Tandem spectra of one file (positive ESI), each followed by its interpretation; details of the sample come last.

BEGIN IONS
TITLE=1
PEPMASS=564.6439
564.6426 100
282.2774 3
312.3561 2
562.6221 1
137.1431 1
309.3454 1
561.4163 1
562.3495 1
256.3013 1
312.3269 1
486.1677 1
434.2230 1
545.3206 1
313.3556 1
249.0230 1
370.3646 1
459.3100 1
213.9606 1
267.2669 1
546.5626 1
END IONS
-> Tentative composition C39H82N+. This scan alone may not settle the call. Eluted at 10.3 min.

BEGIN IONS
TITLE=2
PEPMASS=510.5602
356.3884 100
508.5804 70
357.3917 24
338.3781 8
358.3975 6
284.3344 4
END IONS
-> Tentative composition C34H72NO+. This scan alone may not settle the call. Eluted at 10.3 min.
Peak assignments: 356.3884 C23H50NO+; 338.3781 C23H48N+; 284.3344 C19H42N+

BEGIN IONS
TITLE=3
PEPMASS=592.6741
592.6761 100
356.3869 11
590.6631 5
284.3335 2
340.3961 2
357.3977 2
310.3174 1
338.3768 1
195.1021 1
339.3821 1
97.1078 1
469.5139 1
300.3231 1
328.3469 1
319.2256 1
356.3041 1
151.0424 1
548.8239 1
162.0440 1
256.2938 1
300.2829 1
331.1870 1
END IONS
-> Tentative composition C41H86N+. This scan alone may not settle the call. Eluted at 10.3 min.

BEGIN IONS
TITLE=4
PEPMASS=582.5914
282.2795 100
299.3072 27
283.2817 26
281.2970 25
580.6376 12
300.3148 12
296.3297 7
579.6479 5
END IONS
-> Tentative composition C36H76N3O2+. Eluted at 10.4 min.
Peak assignments: 299.3072 C18H39N2O+; 282.2795 C18H36NO+; 281.2970 C18H37N2+
Candidates for C36H72N2O2 [M+NH4]+, with the chance of each: N-[2-(hexadecanoylamino)ethyl]octadecanamide, CCCCCCCCCCCCCCCCCC(=O)NCCNC(=O)CCCCCCCCCCCCCCC 48%; not listed 52%

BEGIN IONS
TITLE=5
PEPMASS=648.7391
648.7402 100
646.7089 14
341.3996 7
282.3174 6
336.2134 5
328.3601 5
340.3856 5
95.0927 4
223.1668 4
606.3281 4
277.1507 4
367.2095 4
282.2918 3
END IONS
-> Tentative composition C45H94N+. This scan alone may not settle the call. Eluted at 10.4 min.

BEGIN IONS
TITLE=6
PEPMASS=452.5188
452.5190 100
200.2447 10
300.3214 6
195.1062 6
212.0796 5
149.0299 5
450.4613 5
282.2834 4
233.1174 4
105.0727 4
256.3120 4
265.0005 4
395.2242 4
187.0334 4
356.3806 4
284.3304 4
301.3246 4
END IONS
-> Tentative composition C31H66N+. This scan alone may not settle the call. Eluted at 10.5 min.

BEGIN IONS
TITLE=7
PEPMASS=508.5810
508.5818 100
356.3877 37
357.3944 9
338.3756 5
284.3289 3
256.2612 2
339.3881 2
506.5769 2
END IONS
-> Tentative composition C35H74N+. This scan alone may not settle the call. Eluted at 10.5 min.

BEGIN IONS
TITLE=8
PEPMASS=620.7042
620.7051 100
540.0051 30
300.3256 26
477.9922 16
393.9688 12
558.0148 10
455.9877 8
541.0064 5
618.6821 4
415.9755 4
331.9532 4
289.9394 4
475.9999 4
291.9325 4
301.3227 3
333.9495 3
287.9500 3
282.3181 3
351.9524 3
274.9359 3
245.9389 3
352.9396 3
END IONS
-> Likely inorganic or metal-containing ion. This scan alone may not settle the call. Eluted at 10.6 min.

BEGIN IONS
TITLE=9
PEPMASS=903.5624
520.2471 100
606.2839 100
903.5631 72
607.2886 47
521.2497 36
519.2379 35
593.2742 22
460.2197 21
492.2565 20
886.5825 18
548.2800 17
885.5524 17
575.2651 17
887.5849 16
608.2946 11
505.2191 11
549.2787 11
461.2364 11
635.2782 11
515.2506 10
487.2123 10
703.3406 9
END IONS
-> Tentative composition C55H75N4O7+. This spectrum alone may not be enough to confirm it. Eluted at 10.6 min.
Peak assignments: 903.5631 precursor; 885.5524 C55H73N4O6+ (loss of H2O); 703.3406 C43H47N2O7+; 635.2782 C38H39N2O7+; 606.2839 C36H38N4O5+•; 549.2787 C35H37N2O4+; 520.2471 C29H34N3O6+; 519.2379 C31H35O7+; 515.2506 C26H35N4O7+; 492.2565 C33H34NO3+

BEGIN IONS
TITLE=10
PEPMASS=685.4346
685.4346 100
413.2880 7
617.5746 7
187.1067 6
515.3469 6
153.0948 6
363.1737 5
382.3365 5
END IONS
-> Likely siloxane background ion. This scan alone may not settle the call. Eluted at 10.8 min.

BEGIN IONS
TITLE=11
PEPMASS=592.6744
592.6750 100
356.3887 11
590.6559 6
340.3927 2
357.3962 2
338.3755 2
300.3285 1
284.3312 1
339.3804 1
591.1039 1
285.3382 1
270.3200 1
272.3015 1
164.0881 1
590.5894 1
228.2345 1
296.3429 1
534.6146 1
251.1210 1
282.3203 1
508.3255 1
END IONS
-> Ion formula C41H86N+; adduct and structure open. This scan alone may not settle the call. Eluted at 10.8 min.

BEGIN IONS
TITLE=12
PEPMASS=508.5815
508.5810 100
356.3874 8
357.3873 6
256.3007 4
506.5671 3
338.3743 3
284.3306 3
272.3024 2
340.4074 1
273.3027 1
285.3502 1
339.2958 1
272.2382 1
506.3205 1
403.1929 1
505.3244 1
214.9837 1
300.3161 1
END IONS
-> Tentative composition C35H74N+. This scan alone may not settle the call. Eluted at 11.0 min.

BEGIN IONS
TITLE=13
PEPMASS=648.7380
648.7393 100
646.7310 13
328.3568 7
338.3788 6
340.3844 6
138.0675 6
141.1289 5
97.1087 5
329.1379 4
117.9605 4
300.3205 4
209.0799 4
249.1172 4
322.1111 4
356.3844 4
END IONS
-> Tentative composition C45H94N+. Eluted at 11.1 min.

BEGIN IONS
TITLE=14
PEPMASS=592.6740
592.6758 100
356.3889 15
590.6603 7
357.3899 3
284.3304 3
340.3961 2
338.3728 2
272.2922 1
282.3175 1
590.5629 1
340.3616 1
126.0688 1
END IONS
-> Ion formula C41H86N+; adduct and structure open. This scan alone may not settle the call. Eluted at 11.4 min.

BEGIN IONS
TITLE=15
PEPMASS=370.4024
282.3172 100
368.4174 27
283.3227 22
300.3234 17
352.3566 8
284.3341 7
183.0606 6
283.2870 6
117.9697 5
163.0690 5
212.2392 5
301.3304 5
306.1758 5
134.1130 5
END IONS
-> Tentative composition C24H52NO+. This scan alone may not settle the call. Eluted at 11.4 min.
Peak assignments: 284.3341 C19H42N+ (loss of C5H10O); 282.3172 C19H40N+ (loss of C5H12O); 212.2392 C14H30N+

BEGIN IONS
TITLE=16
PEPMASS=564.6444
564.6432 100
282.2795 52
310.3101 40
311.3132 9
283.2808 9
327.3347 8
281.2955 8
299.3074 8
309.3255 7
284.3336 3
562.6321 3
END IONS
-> Tentative composition C39H82N+. This scan alone may not settle the call. Eluted at 11.4 min.

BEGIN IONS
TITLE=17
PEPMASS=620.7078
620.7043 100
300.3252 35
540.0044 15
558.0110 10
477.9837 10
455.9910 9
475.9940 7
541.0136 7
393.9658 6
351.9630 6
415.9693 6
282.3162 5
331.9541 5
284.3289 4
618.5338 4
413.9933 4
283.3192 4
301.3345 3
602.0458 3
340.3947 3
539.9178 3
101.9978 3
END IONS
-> Likely inorganic or metal-containing ion. This scan alone may not settle the call. Eluted at 11.4 min.

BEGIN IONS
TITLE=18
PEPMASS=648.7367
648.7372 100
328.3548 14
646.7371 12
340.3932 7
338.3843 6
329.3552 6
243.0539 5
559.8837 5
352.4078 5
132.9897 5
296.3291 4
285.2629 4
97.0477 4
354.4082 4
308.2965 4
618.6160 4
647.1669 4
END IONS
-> Tentative composition C45H94N+. This scan alone may not settle the call. Eluted at 11.6 min.

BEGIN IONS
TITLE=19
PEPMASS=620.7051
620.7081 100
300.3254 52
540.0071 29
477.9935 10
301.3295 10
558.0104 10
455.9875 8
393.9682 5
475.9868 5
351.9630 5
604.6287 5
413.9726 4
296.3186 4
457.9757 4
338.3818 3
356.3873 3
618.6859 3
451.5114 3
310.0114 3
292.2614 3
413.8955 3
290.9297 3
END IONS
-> Likely inorganic or metal-containing ion. This scan alone may not settle the call. Eluted at 12.0 min.

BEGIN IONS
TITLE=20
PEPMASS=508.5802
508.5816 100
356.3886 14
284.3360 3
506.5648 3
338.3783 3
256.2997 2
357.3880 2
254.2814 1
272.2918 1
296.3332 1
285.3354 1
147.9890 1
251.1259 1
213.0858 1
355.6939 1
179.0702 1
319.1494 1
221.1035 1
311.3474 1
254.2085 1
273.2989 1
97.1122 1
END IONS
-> Tentative composition C35H74N+. This scan alone may not settle the call. Eluted at 12.1 min.

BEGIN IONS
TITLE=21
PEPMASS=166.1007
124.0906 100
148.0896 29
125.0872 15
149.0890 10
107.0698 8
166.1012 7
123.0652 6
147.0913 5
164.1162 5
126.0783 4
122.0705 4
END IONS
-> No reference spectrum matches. No formula scored well. Neutral losses: C2H2O to 124.0906. Eluted at 12.2 min.

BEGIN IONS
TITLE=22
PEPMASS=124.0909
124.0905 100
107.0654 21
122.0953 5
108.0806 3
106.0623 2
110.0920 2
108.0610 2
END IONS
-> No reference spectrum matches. No formula scored well. Neutral losses: NH3 to 107.0654. Eluted at 12.3 min.

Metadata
Organisms in the study include: Trachymyrmex septentrionalis, Trichoderma sp. JKS1884
Instrument: maXis
Treatment: Trichoderma sp. JKS1884
Extract: dichloromethane:methanol 2:1
Time: day 0
Material: fungus garden
Dataset: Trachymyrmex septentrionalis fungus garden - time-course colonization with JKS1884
